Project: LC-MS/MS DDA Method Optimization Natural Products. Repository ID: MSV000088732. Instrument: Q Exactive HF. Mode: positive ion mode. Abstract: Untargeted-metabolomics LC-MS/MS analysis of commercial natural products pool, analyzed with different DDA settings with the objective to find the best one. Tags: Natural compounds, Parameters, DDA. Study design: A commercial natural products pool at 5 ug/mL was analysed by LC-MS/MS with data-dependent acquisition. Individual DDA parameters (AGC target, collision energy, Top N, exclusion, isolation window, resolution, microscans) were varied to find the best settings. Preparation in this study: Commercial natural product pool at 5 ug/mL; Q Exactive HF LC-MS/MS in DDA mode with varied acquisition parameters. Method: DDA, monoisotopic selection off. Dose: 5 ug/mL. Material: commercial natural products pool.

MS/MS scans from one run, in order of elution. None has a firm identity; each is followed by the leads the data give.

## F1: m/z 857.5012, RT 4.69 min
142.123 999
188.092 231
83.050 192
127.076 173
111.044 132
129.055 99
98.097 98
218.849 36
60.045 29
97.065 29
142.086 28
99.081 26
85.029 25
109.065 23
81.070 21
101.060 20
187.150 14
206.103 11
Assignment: Tentative composition C43H73N2O15+. Class: Organooxygen compounds. Estimated probability 0.74.
Peak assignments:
  83.050 = C5H7O+
  98.097 = C6H12N+
  111.044 = C6H7O2+
  127.076 = C7H11O2+
  129.055 = C6H9O3+
  142.123 = C8H16NO+
  188.092 = C8H14NO4+

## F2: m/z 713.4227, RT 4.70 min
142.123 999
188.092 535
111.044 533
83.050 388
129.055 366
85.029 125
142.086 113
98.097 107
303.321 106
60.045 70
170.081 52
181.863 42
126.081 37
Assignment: Tentative composition C36H61N2O12+. Estimated probability 0.77.
Peak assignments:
  60.045 = C2H6NO+
  83.050 = C5H7O+
  85.029 = C4H5O2+
  98.097 = C6H12N+
  111.044 = C6H7O2+
  129.055 = C6H9O3+
  142.086 = C7H12NO2+
  142.123 = C8H16NO+
  170.081 = C8H12NO3+
  188.092 = C8H14NO4+

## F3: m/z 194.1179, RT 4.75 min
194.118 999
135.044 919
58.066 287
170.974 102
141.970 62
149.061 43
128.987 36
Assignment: Tentatively (4-carboxyphenyl)methyl-trimethylazanium, C[N+](C)(C)Cc1ccc(C(=O)O)cc1 (C11H16NO2, [M]+). Estimated probability 0.56.
Peak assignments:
  58.066 = C3H8N+
  135.044 = C8H7O2+ loss of C3H9N
  149.061 = C9H9O2+ loss of C2H7N
  194.118 = precursor
Chance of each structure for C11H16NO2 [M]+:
  0.56 (4-carboxyphenyl)methyl-trimethylazanium, C[N+](C)(C)Cc1ccc(C(=O)O)cc1
  0.06 (3-carboxyphenyl)methyl-trimethylazanium, C[N+](C)(C)Cc1cccc(C(=O)O)c1
  0.38 none of these

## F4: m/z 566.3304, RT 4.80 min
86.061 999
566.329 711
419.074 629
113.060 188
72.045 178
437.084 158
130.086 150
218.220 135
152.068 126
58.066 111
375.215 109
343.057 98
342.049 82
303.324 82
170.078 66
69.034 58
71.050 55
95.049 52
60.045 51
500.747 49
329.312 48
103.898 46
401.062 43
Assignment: Likely formula C28H49NO9 ([M+Na]+, ion C28H49NNaO9+). Estimated probability 0.83.
Peak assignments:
  58.066 = C3H8N+
  60.045 = C2H6NO+
  69.034 = C4H5O+
  71.050 = C4H7O+
  72.045 = C3H6NO+
  86.061 = C4H8NO+
  95.049 = C6H7O+
  113.060 = C6H9O2+
  130.086 = C6H12NO2+
  152.068 = C6H11NNaO2+
  170.078 = C6H13NNaO3+
  375.215 = C20H32NaO5+
  566.329 = precursor

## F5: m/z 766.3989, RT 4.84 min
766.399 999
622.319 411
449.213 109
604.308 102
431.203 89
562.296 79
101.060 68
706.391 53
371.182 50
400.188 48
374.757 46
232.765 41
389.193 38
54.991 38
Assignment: [M+Na]+ of C37H61NO14; a weak lead is COC1C(OC(C)=O)CC(=O)OC(C)CC=CC=CC(O)C(C)CC(CC=O)C1OC1OC(C)C(OC2CC(C)(O)C(O)C(C)O2)C(N(C)C)C1O or something close to it. Estimated probability 0.52.
Peak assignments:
  101.060 = C5H9O2+
  622.319 = C30H49NNaO11+
  706.391 = C36H59NaO12+•
  766.399 = precursor
Chance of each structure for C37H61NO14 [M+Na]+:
  0.43 COC1C(OC(C)=O)CC(=O)OC(C)CC=CC=CC(O)C(C)CC(CC=O)C1OC1OC(C)C(OC2CC(C)(O)C(O)C(C)O2)C(N(C)C)C1O
  0.16 COC1C(O)CC(=O)OC(C)CC=CC=CC(OC(C)=O)C(C)CC(CC=O)C1OC1OC(C)C(OC2CC(C)(O)C(O)C(C)O2)C(N(C)C)C1O
  0.03 COC1C(OC(C)=O)CC(=O)OC(C)CC=CC=CC(O)C(C)CC(C(C)=O)C1OC1OC(C)C(OC2CC(C)(O)C(O)C(C)O2)C(N(C)C)C1O
  0.38 none of these

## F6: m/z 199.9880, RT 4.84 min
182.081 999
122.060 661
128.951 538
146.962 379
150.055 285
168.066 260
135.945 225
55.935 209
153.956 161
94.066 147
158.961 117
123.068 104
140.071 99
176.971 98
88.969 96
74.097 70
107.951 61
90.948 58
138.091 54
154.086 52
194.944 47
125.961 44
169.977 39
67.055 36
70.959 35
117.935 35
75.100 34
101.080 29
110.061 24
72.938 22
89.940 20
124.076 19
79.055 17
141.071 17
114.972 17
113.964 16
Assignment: Probably not a sample metabolite as such: iron adduct ion, FeC5H8N2O3+. Estimated probability 0.96.

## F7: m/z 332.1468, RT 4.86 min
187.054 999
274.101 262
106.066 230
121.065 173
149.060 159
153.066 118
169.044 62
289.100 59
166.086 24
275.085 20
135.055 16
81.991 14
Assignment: The ion is C16H23NNaO5+. Another ion of the same compound would help confirm this. Some main peaks are unassigned, so the spectrum may be mixed.

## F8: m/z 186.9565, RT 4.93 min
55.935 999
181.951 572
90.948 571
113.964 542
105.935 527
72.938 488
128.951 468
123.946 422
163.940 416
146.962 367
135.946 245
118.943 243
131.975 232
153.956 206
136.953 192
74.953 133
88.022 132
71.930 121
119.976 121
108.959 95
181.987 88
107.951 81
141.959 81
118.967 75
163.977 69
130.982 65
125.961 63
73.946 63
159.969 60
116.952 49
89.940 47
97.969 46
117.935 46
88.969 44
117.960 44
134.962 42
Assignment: Reads as inorganic or metal-containing ion. Estimated probability 0.80.

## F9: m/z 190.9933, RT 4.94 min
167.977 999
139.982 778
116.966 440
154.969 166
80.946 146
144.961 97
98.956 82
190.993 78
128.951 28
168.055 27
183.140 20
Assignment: Reads as inorganic or metal-containing ion. Estimated probability 0.80.

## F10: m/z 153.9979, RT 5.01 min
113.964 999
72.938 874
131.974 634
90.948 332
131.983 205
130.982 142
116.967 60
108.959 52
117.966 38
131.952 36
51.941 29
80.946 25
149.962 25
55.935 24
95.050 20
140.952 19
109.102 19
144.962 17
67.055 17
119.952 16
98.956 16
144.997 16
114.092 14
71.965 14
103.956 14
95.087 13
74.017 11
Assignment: Reads as inorganic or metal-containing ion. Estimated probability 0.80.

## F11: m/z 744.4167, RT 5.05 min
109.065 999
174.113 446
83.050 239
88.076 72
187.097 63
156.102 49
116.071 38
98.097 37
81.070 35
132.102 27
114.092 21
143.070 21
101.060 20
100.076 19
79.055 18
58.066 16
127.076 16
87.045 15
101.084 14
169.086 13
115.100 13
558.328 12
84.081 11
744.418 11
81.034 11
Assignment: Tentatively Leucomycin A9, COC1C(O)CC(=O)OC(C)CC=CC=CC(O)C(C)CC(CC=O)C1OC1OC(C)C(OC2CC(C)(O)C(OC(C)=O)C(C)O2)C(N(C)C)C1O (C37H61NO14, [M+H]+). Class: Organooxygen compounds. Estimated probability 0.69.
Peak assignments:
  83.050 = C5H7O+
  88.076 = C4H10NO+
  109.065 = C7H9O+
  156.102 = C8H14NO2+
  174.113 = C8H16NO3+
  187.097 = C9H15O4+
  744.418 = precursor
Chance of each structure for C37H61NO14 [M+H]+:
  0.69 Leucomycin A9, COC1C(O)CC(=O)OC(C)CC=CC=CC(O)C(C)CC(CC=O)C1OC1OC(C)C(OC2CC(C)(O)C(OC(C)=O)C(C)O2)C(N(C)C)C1O
  0.04 COC1C(OC(C)=O)CC(=O)OC(C)CC=CC=CC(O)C(C)CC(CC=O)C1OC1OC(C)C(OC2CC(C)(O)C(O)C(C)O2)C(N(C)C)C1O
  0.27 none of these

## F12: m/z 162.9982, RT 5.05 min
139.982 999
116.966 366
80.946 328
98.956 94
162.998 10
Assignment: Reads as inorganic or metal-containing ion. Estimated probability 0.80.

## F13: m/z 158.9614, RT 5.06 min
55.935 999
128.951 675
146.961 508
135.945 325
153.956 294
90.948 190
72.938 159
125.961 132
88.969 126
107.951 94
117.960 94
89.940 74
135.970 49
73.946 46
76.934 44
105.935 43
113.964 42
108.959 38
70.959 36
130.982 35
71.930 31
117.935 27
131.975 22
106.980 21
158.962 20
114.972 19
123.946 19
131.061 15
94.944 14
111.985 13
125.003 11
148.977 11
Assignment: Reads as inorganic or metal-containing ion. Estimated probability 0.80.

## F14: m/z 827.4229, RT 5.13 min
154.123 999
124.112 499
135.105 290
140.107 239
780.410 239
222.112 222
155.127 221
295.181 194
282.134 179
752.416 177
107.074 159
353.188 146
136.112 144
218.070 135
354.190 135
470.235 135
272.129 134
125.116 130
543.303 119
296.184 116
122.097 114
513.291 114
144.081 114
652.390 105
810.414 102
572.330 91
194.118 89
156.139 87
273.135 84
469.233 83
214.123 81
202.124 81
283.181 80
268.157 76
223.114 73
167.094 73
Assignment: Likely formula C46H58N4O10 ([M+H]+, ion C46H59N4O10+). Estimated probability 0.88.
Peak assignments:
  107.074 = C7H9N+•
  122.097 = C8H12N+
  124.112 = C8H14N+
  135.105 = C9H13N+•
  136.112 = C9H14N+
  140.107 = C8H14NO+
  144.081 = C10H10N+
  154.123 = C9H16NO+
  156.139 = C9H18NO+
  194.118 = C11H16NO2+
  202.124 = C13H16NO+
  214.123 = C14H16NO+
  222.112 = C12H16NO3+
  272.129 = C16H18NO3+
  273.135 = C14H17N4O2+
  282.134 = C14H20NO5+
  283.181 = C18H23N2O+
  295.181 = C19H23N2O+
  469.233 = C26H33N2O6+
  470.235 = C33H30N2O+•
  543.303 = C25H43N4O9+
  652.390 = C44H50N3O2+
  780.410 = C45H56N4O8+•
Chance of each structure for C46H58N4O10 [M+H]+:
  0.12 CCC1(O)CC2CN(CCc3c([nH]c4ccccc34)C(C(=O)OC)(c3cc4c(cc3OC)N(C)C3C(O)(C(=O)OC)C(OC(C)=O)C5(CC)C=CC[N+]6([O-])CCC43C56)C2)C1
  0.04 CCC1(O)CC2CN(CCc3c([nH]c4ccccc34)C(C(=O)OC)(c3cc4c(cc3OC)N(C)C3(O)C(O)(C(=O)OC)C(OC(C)=O)C5(CC)C=CCN6CCC43C65)C2)C1
  0.03 CCC1(O)CC2CN(CCc3c([nH]c4ccccc34)C(C(=O)OC)(c3c(OC)cc4c(c3O)C35CCN6CC=CC(CC)(C(OC(C)=O)C(O)(C(=O)OC)C3N4C)C65)C2)C1
  0.03 CCC1(O)CC2CC(C(=O)OC)(c3cc4c(cc3OC)N(C)C3C(O)(C(=O)OC)C(OC(C)=O)C5(CC)C=CCN6CCC43C65)c3[nH]c4ccccc4c3CC[N+]([O-])(C2)C1
  0.78 none of these

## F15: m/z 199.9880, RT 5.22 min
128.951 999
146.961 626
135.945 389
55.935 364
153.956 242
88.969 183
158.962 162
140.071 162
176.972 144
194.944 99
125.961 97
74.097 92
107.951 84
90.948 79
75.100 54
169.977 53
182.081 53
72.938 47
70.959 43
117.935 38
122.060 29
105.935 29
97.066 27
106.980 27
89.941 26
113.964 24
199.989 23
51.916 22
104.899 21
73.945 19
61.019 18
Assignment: Reads as inorganic or metal-containing ion. Estimated probability 0.80.

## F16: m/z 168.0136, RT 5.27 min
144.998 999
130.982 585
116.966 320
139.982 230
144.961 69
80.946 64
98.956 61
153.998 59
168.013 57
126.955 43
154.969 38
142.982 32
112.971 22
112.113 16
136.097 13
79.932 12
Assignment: Reads as inorganic or metal-containing ion. Estimated probability 0.80.
